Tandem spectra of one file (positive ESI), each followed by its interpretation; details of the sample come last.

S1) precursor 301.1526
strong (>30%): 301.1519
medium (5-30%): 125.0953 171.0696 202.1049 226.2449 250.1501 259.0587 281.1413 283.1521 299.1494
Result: Best ion formula, uncertain: C15H22N2NaO3+. Another ion of the same compound would help confirm this. Observed at 141 s.

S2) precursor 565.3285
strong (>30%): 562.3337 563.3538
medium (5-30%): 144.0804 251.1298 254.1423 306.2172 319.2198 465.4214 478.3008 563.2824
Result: Low-mass fragments fit 144.0804 C10H10N+. Observed at 345 s.

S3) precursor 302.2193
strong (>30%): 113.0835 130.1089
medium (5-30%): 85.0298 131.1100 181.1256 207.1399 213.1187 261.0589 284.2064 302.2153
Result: Unknown. Observed at 158 s.

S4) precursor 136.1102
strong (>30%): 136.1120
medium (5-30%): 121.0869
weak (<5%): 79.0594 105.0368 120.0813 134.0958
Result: Low-mass fragments fit 134.0958 C9H12N+, 121.0869 C5H13O3+. Observed at 576 s.

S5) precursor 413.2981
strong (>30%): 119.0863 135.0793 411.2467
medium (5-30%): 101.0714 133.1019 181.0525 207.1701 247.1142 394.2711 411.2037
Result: Low-mass fragments fit 133.1019 C10H13+, 119.0863 C9H11+, 101.0714 C4H9N2O+. Observed at 302 s.

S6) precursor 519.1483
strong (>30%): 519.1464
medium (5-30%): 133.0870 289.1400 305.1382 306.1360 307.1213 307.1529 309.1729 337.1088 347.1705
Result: Best ion formula, uncertain: C23H28NaO12+. Another ion of the same compound would help confirm this. Observed at 190 s.

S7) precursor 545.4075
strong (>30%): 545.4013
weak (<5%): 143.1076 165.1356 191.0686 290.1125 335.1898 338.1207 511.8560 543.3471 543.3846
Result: Low-mass fragments fit 143.1076 C8H15O2+. Observed at 413 s.

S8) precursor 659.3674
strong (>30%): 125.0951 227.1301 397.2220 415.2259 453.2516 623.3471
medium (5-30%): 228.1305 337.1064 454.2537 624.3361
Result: Losses from the precursor: 2 H2O to 623.3471. Observed at 307 s.

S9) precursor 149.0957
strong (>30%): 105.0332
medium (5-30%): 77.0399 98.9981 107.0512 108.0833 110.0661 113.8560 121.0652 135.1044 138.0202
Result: C10H13O+; most likely C10H12O as [M+H]+. No structure assigned. Confidence 0.86. Observed at 123 s.
Structure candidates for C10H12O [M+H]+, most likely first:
- 42% 2,3,4,4a-tetrahydrocyclohepta[b]pyran, C1=CC=C2OCCCC2C=C1
- 8% 3,4,5,5a-tetrahydro-2-benzoxepine, C1=CC2=COCCCC2C=C1
- 5% 5,6,7,8-tetrahydro-1-naphthol, Oc1cccc2c1CCCC2
- 45% something else
Peak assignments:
- 105.0332 C7H5O+ (C3H8 lost)
- 121.0652 C8H9O+ (C2H4 lost)

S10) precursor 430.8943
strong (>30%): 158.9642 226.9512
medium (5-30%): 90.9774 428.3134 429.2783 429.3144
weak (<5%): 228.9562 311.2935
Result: Reads as inorganic or metal-containing ion. Confidence 0.80. Observed at 599 s.

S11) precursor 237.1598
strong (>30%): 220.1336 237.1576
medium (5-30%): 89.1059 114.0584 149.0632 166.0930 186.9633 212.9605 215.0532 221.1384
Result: Losses from the precursor: NH3 to 220.1336. Observed at 50 s.

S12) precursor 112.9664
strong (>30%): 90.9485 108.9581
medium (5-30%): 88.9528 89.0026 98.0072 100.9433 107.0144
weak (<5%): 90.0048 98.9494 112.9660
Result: Reads as inorganic or metal-containing ion. Confidence 0.65. Observed at 675 s.

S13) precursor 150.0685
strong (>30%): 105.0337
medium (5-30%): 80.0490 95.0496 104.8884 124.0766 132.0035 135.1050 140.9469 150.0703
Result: Best ion formula, uncertain: C6H13ClNO+. Confidence 0.54. Observed at 99 s.

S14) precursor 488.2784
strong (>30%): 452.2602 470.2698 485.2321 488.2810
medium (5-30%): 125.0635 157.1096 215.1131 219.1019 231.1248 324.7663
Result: Losses from the precursor: H2O to 470.2698. Observed at 229 s.

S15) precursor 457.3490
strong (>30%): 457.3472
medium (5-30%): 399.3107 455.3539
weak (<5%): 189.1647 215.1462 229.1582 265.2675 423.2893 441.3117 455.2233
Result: Unknown. Observed at 404 s.

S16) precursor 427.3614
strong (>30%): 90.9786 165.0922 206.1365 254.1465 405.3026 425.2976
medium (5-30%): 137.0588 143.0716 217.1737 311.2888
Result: Unassigned. Observed at 443 s.

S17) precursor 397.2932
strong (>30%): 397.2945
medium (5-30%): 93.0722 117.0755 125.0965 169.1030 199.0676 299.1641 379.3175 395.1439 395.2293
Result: Composition C21H42NaO5+; not identified further. Another ion of the same compound would help confirm this. Observed at 359 s.

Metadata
Source: Homo sapiens
Mass spectrometer: maXis
Material: feces
Data set: Danone fermentation study
